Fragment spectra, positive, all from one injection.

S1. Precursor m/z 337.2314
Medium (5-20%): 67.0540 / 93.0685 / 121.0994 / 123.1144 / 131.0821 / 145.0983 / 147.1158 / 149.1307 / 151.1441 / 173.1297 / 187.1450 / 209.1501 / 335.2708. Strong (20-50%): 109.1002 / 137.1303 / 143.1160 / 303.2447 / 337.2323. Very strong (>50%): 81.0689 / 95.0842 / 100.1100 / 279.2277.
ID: Precursor loses H2S to 303.2447. Low-mass fragments fit 67.0540 C5H7+. Retention 5.9 min.

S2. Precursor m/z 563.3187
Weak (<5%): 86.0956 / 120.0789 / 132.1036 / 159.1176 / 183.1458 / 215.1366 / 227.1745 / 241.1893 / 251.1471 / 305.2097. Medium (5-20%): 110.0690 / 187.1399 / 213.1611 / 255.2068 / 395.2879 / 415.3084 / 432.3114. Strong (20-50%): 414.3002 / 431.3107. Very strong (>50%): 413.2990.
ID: Ion formula probably C29H48NaO9+. This ion alone may not settle the call. Estimated probability 0.73. Retention 4.7 min.

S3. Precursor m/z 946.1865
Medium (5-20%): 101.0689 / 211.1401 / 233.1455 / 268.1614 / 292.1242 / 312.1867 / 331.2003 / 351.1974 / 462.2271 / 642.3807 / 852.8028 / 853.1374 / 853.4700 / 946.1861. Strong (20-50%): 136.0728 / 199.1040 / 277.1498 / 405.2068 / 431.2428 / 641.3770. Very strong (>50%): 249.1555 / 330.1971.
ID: Low-mass fragments fit 101.0689 C4H9N2O+. Retention 4.2 min.

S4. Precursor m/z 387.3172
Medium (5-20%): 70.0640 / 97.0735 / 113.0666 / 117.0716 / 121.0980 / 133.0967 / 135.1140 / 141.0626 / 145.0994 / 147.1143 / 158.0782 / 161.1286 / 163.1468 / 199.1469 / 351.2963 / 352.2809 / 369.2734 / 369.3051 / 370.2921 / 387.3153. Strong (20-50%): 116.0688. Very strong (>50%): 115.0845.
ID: Assigned ions: 116.0688 C5H10NO2+, 115.0845 C5H11N2O+, 70.0640 C4H8N+. Tentatively 3-hydroxyhexadecanoyl ornithine, CCCCCCCCCCCCCC(O)CC(=O)NC(CCCN)C(=O)O or a related isomer (C21H42N2O4, [M+H]+). Class: Carboxylic acids and derivatives. Estimated probability 0.58. Retention 5.8 min.
Ranked candidates for C21H42N2O4 [M+H]+: 3-hydroxyhexadecanoyl ornithine, CCCCCCCCCCCCCC(O)CC(=O)NC(CCCN)C(=O)O, p=0.58; none of these, p=0.42

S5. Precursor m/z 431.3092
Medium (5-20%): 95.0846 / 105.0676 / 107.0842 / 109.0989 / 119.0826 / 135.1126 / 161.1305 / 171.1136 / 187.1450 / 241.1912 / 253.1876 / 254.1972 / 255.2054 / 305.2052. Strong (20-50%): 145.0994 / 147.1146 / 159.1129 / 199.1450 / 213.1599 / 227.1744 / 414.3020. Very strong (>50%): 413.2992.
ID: Precursor loses H2O to 413.2992. Retention 4.7 min.

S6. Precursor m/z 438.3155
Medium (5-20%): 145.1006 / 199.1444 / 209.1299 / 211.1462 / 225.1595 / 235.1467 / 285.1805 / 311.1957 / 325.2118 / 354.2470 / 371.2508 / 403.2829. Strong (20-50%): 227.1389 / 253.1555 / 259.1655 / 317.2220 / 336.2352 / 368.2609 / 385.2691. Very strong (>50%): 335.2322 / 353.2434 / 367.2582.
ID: Low-mass fragments fit 145.1006 C11H13+. Retention 5.6 min.

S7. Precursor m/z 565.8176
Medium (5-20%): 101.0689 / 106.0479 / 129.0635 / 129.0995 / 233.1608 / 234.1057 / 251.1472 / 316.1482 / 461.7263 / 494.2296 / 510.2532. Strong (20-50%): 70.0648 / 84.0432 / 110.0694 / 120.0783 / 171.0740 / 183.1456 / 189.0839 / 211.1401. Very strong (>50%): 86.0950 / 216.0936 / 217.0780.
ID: Low-mass fragments fit 106.0479 C3H8NO3+, 86.0950 C5H12N+, 70.0648 C4H8N+. Retention 4.3 min.

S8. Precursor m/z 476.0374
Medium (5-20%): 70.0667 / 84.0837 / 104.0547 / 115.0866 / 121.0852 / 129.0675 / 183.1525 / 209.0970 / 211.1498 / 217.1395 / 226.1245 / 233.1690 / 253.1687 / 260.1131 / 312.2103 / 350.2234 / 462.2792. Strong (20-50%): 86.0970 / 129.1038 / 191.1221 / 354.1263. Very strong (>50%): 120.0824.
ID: Low-mass fragments fit 115.0866 C5H11N2O+, 86.0970 C5H12N+. Retention 3.9 min.

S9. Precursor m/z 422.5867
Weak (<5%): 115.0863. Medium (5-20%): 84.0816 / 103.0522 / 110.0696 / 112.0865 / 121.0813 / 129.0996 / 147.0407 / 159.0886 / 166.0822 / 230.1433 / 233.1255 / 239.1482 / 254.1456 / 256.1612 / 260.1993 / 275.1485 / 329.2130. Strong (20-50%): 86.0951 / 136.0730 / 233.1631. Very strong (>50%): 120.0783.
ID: Low-mass fragments fit 86.0951 C5H12N+, 84.0816 C5H10N+. Retention 3.9 min.

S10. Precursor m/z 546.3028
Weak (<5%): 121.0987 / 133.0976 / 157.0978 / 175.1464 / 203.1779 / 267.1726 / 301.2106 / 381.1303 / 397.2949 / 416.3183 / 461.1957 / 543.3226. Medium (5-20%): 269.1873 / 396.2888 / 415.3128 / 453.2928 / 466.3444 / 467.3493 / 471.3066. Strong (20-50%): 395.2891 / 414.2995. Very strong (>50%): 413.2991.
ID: Formula candidates: C28H45NNaO8+ (86% of fragment height). Retention 5.2 min.

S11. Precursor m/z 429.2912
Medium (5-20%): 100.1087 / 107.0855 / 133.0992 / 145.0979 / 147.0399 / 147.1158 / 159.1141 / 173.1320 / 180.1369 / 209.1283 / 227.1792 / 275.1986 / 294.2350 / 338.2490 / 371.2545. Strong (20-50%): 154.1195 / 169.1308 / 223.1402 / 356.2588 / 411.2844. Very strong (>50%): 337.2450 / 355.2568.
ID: Low-mass fragments fit 173.1320 C13H17+, 107.0855 C8H11+. Retention 5.0 min.

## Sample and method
Organism or sample type: Mus musculus
MS platform: impact
Sample: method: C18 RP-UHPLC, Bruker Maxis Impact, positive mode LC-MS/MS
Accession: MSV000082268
